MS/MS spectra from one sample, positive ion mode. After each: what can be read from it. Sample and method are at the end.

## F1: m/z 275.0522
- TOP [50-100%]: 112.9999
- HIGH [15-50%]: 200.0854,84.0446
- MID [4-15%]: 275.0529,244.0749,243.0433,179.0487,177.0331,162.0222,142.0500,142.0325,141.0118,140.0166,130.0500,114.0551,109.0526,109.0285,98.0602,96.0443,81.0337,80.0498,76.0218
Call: The ion is C7H16O9P+. A better scan would help confirm this. Some main peaks are unassigned, so the spectrum may be mixed. Retention time: 0.3 min.

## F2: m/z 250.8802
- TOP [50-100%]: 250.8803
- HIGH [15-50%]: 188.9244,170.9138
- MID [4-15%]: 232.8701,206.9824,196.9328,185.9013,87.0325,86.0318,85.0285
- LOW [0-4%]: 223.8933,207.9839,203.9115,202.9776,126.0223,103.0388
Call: Reads as inorganic or metal-containing ion. Retention time: 0.3 min.

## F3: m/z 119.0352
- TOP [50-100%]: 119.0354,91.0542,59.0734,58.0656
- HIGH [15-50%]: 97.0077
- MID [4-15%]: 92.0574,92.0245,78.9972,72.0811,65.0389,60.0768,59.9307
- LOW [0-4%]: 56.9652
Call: The ion is C5H3N4+. Another ion of the same compound would help confirm this. Retention time: 0.3 min.

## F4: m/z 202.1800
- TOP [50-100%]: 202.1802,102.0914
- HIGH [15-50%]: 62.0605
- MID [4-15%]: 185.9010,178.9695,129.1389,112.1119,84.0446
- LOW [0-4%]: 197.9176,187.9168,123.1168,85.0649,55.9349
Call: Likely 4-Hydroxy-1-(2-hydroxyethyl)-2,2,6,6-tetramethylpiperidine, CC1(C)CC(O)CC(C)(C)N1CCO (C11H23NO2, [M+H]+). Retention time: 0.4 min.
Possible structures for C11H23NO2 [M+H]+ (probability): 4-Hydroxy-1-(2-hydroxyethyl)-2,2,6,6-tetramethylpiperidine, CC1(C)CC(O)CC(C)(C)N1CCO (0.75); 1-(2-hydroxyethyl)-2,2,5,6-tetramethylpiperidin-4-ol, CC1C(O)CC(C)(C)N(CCO)C1C (0.04); 1-(2-hydroxyethyl)-2,2,5,5-tetramethylpiperidin-4-ol, CC1(C)CN(CCO)C(C)(C)CC1O (0.04); other (0.17)
Peaks: 202.1802 precursor; 112.1119 C7H14N+ (loss of C4H10O2); 102.0914 C5H12NO+ (loss of C6H12O); 85.0649 C5H9O+ (loss of C6H15NO); 84.0446 C4H6NO+ (loss of C7H18O); 62.0605 C2H8NO+ (loss of C9H16O)

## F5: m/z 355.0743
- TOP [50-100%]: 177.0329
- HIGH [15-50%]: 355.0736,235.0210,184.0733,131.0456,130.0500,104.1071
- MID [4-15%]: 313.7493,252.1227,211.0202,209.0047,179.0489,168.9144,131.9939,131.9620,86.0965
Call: Formula: undetermined. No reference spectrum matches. Retention time: 0.4 min.

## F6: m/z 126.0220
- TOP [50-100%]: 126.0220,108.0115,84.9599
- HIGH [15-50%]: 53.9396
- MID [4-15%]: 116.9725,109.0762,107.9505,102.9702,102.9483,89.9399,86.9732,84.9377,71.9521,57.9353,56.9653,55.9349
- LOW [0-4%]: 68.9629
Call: Best structure, with high confidence: Taurine, NCCS(=O)(=O)O (C2H7NO3S, [M+H]+). Some main peaks are unassigned, so the spectrum may be mixed. Retention time: 0.4 min.

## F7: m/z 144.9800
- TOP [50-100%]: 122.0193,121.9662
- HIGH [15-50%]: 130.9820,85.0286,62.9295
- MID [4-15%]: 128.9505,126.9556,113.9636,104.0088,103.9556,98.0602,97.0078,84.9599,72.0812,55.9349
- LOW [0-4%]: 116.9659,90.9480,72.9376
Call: Reads as inorganic or metal-containing ion. Retention time: 0.4 min.

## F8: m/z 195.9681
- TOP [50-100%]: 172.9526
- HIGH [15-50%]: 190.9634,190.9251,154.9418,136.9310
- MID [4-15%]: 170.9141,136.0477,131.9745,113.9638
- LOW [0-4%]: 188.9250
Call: Reads as inorganic or metal-containing ion. Retention time: 0.4 min.

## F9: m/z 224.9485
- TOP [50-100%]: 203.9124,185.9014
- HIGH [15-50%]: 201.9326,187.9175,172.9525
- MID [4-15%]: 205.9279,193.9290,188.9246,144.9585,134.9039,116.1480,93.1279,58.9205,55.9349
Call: Reads as inorganic or metal-containing ion. Retention time: 0.4 min.

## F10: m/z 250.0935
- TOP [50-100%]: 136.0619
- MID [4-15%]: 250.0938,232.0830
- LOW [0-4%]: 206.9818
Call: The ion is C10H12N5O3+. Retention time: 0.5 min.
Possible structures (probability): Adenosine, Nc1ncnc2c1ncn2C1OC(CO)C(O)C1O as [M+H-H2O]+ (0.30); Nc1ncnc2c1ncn2C1OC(CO)=CC1O as [M+H]+ (0.07); 5-(6-aminopurin-9-yl)-3-hydroxyoxolane-2-carbaldehyde, Nc1ncnc2c1ncn2C1CC(O)C(C=O)O1 as [M+H]+ (0.05); other (0.58)
Peaks: 250.0938 precursor; 232.0830 C10H10N5O2+ (loss of H2O); 136.0619 C5H6N5+ (loss of C5H6O3)

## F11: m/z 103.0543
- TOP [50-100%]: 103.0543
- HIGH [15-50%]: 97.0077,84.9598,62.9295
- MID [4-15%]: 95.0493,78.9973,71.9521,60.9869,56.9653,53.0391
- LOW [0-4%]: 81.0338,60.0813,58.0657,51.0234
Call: The ion is C8H7+. A better scan would help confirm this. Some main peaks are unassigned, so the spectrum may be mixed. Retention time: 0.5 min.

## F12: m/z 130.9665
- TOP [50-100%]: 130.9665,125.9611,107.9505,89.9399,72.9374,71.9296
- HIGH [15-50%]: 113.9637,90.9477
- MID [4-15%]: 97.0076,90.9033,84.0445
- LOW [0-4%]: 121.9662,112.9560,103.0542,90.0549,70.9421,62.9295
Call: Likely iron adduct ion: FeC2H5NO2+. Retention time: 0.5 min.

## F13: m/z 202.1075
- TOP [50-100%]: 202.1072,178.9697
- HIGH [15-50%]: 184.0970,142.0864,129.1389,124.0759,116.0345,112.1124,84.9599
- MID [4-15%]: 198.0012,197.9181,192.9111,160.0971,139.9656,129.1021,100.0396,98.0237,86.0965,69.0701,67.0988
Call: The ion is C9H16NO4+. Retention time: 0.5 min.

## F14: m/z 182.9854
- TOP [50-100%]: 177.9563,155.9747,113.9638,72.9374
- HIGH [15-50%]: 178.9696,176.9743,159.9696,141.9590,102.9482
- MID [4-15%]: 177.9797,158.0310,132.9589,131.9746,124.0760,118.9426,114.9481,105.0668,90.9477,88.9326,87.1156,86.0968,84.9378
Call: Reads as inorganic or metal-containing ion. Retention time: 0.6 min.

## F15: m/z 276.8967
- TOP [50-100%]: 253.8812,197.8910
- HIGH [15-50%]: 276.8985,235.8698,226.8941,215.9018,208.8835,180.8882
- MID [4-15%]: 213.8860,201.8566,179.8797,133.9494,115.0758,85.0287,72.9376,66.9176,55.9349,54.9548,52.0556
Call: Reads as inorganic or metal-containing ion. Retention time: 0.6 min.

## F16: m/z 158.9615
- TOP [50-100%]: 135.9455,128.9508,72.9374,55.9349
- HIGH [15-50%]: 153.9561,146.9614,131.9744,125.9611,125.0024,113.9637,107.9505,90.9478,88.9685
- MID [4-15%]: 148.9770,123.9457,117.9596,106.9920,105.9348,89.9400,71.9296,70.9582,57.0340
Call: Reads as inorganic or metal-containing ion. Retention time: 0.6 min.

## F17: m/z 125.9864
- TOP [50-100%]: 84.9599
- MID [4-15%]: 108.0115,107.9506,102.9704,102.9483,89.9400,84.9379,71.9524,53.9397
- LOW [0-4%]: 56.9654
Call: Reads as inorganic or metal-containing ion. Retention time: 0.6 min.

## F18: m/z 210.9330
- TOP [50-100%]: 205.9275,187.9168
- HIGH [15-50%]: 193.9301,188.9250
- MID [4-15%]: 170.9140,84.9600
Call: Reads as inorganic or metal-containing ion. Retention time: 0.6 min.

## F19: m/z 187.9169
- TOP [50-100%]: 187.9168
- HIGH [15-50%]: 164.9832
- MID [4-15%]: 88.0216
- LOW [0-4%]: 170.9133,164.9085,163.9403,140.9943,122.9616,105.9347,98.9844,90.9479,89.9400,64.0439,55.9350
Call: Reads as inorganic or metal-containing ion. Retention time: 0.6 min.

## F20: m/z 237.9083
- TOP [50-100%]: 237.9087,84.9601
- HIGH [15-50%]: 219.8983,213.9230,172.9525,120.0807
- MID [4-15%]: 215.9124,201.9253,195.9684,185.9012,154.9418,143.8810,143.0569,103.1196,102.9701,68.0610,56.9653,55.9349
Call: Reads as inorganic or metal-containing ion. Retention time: 0.6 min.

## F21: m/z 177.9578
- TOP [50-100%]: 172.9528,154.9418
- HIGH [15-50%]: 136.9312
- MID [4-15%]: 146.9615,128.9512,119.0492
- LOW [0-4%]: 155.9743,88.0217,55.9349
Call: Reads as inorganic or metal-containing ion. Retention time: 0.6 min.

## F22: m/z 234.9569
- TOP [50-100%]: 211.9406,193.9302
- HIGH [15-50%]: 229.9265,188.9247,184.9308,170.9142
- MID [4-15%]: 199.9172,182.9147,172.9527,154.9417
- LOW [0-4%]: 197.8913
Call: Reads as inorganic or metal-containing ion. Retention time: 0.6 min.

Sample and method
Organism or sample type: Mus musculus
Acquired on: Q Exactive
Preparation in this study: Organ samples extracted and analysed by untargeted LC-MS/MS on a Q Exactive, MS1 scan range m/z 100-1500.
Sex: female
Material: heart
Data set: ABX 3D Mouse Plates 22-28
